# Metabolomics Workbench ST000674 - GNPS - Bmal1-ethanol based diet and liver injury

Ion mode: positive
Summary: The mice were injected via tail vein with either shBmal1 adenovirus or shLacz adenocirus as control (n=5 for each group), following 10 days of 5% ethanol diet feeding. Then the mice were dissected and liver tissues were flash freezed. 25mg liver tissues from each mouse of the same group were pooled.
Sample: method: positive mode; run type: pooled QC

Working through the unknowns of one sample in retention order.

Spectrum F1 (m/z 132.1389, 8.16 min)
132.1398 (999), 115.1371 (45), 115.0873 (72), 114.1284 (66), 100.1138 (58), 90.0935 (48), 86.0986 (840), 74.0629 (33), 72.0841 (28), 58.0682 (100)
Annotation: Best ion formula, uncertain: C7H18NO+. The call may need more than this one scan.

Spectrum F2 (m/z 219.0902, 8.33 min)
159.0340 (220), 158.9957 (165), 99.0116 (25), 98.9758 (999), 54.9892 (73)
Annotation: Likely metal adduct ion. (p = 0.71)

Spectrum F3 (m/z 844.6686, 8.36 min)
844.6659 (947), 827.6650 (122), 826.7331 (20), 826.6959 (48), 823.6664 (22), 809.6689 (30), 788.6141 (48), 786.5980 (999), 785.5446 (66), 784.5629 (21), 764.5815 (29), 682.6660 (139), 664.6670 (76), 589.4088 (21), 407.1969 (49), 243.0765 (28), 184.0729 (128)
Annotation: A weak lead: PC 40:2, C48H92NO8P, [M+H]+. The selected precursor is its M+2 isotope peak. (p = 0.56)

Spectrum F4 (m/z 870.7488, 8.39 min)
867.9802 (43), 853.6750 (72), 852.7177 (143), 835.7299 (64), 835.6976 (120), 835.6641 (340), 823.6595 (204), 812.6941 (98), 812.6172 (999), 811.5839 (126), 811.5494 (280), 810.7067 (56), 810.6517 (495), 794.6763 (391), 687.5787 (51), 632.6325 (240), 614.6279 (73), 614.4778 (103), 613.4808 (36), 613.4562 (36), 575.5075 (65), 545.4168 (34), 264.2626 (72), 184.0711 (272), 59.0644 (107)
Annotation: Best ion formula, uncertain: C55H100NO6+.

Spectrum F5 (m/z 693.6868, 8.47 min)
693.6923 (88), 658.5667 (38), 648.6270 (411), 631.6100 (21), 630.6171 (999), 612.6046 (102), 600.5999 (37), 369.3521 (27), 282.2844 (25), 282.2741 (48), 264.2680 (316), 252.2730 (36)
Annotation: Likely inorganic or metal-containing ion. (p = 0.80)

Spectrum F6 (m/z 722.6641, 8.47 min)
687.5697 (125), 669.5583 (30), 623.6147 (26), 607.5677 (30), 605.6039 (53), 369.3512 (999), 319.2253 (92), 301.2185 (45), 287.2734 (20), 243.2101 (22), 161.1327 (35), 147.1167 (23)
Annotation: Formula candidates: C45H88NO5+ (85% of fragment height). If right, neutral C45H84O5, [M+NH4]+. Under C45H88NO5+: fragments: 605.6039 C44H77+, 369.3512 C27H45+, 319.2253 C20H31O3+, 301.2185 C20H29O2+.

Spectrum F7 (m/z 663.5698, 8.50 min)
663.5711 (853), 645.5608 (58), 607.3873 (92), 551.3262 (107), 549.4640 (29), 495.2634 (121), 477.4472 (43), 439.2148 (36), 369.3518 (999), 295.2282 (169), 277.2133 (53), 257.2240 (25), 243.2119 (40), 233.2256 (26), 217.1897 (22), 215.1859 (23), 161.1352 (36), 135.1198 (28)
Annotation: Likely formula C45H74O3 ([M+H]+, ion C45H75O3+). Class: Steroids and steroid derivatives. (p = 0.95).
Candidates for C45H74O3 [M+H]+, with the chance of each: 0.14 CCCCCc1oc(CCCCCCC(=O)OC2CCC3(C)C(=CCC4C3CCC3(C)C(C(C)CCCC(C)C)CCC43)C2)c(C)c1C; 0.86 none of these
Peak formulas, by exact mass: 295.2282 = C18H31O3+; 369.3518 = C27H45+; 477.4472 = C35H57+ loss of C10H18O3; 645.5608 = C45H73O2+ loss of H2O; 663.5711 = C45H75O3+ precursor

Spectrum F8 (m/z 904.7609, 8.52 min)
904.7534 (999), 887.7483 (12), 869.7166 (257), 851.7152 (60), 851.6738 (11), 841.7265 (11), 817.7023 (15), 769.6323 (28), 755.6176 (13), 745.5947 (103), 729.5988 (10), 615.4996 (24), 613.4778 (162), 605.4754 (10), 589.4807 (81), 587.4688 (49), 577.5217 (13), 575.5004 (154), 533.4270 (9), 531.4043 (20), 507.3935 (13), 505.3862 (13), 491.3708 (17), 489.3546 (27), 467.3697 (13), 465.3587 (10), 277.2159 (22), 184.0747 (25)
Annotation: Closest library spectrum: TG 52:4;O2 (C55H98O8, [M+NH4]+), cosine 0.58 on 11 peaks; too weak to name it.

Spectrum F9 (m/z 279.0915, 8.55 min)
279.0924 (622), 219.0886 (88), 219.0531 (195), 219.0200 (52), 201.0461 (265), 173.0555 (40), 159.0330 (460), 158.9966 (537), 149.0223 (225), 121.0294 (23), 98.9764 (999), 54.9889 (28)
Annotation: Composition C18H16OP+; not identified further. Much of the strong signal is not assigned to this ion.

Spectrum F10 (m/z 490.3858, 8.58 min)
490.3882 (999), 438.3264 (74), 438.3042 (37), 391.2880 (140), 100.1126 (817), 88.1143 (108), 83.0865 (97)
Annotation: Likely formula C30H51NO4 ([M+H]+, ion C30H52NO4+). (p = 0.86).
Peak formulas, by exact mass: 83.0865 = C6H11+; 100.1126 = C6H14N+; 490.3882 = C30H52NO4+ precursor

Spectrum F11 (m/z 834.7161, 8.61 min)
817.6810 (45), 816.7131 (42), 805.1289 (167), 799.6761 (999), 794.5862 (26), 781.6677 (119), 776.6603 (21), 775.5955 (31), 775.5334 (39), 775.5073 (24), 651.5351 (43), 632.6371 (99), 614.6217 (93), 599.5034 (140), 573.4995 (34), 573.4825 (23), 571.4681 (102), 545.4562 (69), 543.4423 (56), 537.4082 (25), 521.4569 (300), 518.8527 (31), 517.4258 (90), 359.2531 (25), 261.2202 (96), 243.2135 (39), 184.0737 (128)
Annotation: Best ion formula, uncertain: C51H96NO7+.

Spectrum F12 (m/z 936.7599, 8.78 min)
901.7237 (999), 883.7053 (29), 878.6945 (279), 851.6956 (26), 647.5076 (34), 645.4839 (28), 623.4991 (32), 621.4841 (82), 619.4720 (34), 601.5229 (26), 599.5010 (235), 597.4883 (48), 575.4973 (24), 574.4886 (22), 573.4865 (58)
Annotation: Best ion formula, uncertain: C59H102NO7+.
Peak formulas, by exact mass: 573.4865 = C37H65O4+; 597.4883 = C39H65O4+; 599.5010 = C39H67O4+; 621.4841 = C41H65O4+; 878.6945 = C56H94O7+•; 901.7237 = C59H97O6+ loss of H2O + NH3

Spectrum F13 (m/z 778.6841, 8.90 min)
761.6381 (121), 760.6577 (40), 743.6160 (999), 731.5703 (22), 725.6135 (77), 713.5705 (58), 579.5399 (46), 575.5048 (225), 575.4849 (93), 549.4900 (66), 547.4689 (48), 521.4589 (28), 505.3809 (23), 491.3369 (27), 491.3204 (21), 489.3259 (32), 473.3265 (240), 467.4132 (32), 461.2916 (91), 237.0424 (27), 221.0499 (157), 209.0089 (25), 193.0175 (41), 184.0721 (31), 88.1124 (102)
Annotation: Best ion formula, uncertain: C48H92NO6+. This scan alone may not settle the call.

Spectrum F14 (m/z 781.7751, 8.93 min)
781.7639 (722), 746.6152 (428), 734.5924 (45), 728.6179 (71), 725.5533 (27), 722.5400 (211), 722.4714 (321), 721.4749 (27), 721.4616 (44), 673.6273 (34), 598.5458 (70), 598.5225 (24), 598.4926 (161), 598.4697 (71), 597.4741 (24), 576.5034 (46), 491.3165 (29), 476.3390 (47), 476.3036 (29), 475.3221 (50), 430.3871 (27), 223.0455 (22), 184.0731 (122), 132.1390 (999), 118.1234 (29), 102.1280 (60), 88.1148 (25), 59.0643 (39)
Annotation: Low-mass fragments fit 132.1390 C7H18NO+, 102.1280 C6H16N+.

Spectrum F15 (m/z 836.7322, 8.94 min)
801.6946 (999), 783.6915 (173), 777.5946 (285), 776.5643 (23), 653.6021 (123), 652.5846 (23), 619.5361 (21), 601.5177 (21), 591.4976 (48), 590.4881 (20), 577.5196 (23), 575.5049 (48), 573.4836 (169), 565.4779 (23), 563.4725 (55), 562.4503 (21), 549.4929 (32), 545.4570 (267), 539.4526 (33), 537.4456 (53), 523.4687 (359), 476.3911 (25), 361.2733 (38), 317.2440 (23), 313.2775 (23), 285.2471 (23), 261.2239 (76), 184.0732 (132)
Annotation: Best ion formula, uncertain: C51H98NO7+.
Peak formulas, by exact mass: 184.0732 = C9H12O4+•; 575.5049 = C37H67O4+; 591.4976 = C37H67O5+; 783.6915 = C51H91O5+ loss of 2 H2O + NH3; 801.6946 = C51H93O6+ loss of H2O + NH3

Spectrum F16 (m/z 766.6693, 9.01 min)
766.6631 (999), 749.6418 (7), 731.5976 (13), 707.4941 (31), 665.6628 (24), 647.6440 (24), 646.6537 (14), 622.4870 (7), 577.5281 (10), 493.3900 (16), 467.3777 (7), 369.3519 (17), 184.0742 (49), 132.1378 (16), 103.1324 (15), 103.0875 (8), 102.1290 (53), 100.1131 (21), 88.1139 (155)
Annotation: Low-mass fragments fit 132.1378 C7H18NO+, 103.0875 C4H11N2O+, 100.1131 C6H14N+.

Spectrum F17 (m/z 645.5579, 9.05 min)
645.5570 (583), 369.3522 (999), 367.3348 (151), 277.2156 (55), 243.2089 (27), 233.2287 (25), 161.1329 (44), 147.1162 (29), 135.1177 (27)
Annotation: A weak lead: CE 18:4, C45H72O2, [M+H]+. (p = 0.60).
Peak formulas, by exact mass: 161.1329 = C12H17+; 277.2156 = C18H29O2+; 367.3348 = C27H43+; 369.3522 = C27H45+; 645.5570 = C45H73O2+ precursor

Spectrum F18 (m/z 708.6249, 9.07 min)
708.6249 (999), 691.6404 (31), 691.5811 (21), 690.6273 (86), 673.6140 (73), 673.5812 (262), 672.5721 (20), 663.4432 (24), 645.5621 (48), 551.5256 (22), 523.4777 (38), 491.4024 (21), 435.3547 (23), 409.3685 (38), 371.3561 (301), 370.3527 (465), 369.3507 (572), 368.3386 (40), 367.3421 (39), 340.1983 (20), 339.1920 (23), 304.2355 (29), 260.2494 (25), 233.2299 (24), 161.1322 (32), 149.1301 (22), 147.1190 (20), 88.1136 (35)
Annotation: Best ion formula, uncertain: C47H82NO3+. Class: Steroids and steroid derivatives. (p = 0.79).
Peak formulas, by exact mass: 161.1322 = C12H17+; 369.3507 = C27H45+; 371.3561 = C26H45N+•; 409.3685 = C26H49O3+; 645.5621 = C45H73O2+ loss of C2H9NO; 673.6140 = C47H79NO+•; 708.6249 = C47H82NO3+ precursor

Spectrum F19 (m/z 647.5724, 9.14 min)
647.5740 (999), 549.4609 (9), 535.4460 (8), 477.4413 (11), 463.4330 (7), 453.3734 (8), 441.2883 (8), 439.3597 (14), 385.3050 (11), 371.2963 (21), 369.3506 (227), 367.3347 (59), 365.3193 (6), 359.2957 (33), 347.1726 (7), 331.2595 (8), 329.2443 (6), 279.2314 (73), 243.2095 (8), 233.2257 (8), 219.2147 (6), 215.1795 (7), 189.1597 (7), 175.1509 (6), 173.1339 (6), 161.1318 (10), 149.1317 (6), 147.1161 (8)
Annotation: A weak lead: CE 18:3, C45H74O2, [M+H]+. (p = 0.51).
Peak formulas, by exact mass: 161.1318 = C12H17+; 279.2314 = C18H31O2+; 359.2957 = C24H39O2+; 367.3347 = C27H43+; 369.3506 = C27H45+; 371.2963 = C25H39O2+; 439.3597 = C30H47O2+; 647.5740 = C45H75O2+ precursor
